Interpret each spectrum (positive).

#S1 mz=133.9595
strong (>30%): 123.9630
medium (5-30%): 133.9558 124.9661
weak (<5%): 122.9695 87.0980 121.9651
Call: Likely inorganic or metal-containing ion. A better scan would help confirm this. RT = 757 s

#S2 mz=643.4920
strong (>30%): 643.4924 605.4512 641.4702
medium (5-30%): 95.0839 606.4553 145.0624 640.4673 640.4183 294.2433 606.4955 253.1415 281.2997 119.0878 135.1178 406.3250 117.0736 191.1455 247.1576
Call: Best ion formula, uncertain: C38H68NaO6+. RT = 773 s

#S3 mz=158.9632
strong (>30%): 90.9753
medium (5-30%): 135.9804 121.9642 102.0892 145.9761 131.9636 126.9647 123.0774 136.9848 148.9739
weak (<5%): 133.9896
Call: Likely inorganic or metal-containing ion. RT = 776 s

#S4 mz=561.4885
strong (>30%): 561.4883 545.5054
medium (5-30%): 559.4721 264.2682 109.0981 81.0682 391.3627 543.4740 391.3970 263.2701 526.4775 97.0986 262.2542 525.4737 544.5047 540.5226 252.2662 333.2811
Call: Best ion formula, uncertain: C36H65O4+. RT = 797 s

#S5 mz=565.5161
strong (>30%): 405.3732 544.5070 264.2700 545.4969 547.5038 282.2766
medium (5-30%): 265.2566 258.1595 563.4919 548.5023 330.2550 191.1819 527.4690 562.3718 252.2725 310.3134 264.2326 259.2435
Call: Precursor loses H2O to 547.5038. RT = 804 s

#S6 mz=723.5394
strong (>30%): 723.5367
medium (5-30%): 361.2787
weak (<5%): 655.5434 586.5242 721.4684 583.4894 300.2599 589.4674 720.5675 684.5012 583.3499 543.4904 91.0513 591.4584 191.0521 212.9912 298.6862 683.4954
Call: No annotation. RT = 844 s

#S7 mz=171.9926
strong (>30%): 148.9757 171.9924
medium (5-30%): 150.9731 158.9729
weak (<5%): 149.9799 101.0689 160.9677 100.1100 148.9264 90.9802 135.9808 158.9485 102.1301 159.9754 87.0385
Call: Likely inorganic or metal-containing ion. RT = 876 s

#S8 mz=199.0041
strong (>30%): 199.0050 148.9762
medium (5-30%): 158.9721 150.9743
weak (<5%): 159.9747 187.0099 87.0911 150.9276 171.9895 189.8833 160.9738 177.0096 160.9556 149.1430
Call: Likely inorganic or metal-containing ion. RT = 878 s

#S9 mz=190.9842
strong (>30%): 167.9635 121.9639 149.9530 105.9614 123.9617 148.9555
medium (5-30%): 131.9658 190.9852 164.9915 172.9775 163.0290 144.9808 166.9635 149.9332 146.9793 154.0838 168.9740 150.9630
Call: Likely inorganic or metal-containing ion. RT = 895 s

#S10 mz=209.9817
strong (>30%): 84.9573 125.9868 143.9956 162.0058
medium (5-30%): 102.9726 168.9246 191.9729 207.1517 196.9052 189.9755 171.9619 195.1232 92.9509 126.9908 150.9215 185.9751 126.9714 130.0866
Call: Likely inorganic or metal-containing ion. RT = 899 s

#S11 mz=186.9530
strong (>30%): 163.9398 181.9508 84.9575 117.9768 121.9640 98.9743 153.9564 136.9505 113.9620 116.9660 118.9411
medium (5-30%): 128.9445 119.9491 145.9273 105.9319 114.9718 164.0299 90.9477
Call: Likely inorganic or metal-containing ion. RT = 899 s

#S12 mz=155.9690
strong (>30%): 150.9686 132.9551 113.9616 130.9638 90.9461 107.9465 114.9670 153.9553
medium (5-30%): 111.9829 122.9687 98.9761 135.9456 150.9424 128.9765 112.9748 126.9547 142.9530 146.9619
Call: Likely inorganic or metal-containing ion. RT = 899 s

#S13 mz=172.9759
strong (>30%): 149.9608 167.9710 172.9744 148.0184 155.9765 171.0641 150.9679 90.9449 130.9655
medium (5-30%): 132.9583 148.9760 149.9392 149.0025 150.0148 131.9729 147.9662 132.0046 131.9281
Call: Likely inorganic or metal-containing ion. RT = 900 s

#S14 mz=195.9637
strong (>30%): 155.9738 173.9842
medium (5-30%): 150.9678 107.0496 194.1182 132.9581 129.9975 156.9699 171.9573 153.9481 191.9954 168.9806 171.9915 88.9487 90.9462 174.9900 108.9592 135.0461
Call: Likely inorganic or metal-containing ion. RT = 901 s

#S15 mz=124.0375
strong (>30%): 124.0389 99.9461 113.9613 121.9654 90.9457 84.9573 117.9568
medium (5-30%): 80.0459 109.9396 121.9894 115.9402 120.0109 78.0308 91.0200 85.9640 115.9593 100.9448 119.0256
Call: Likely inorganic or metal-containing ion. RT = 901 s

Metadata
Sample origin: Mus musculus
Instrument: maXis
Preparation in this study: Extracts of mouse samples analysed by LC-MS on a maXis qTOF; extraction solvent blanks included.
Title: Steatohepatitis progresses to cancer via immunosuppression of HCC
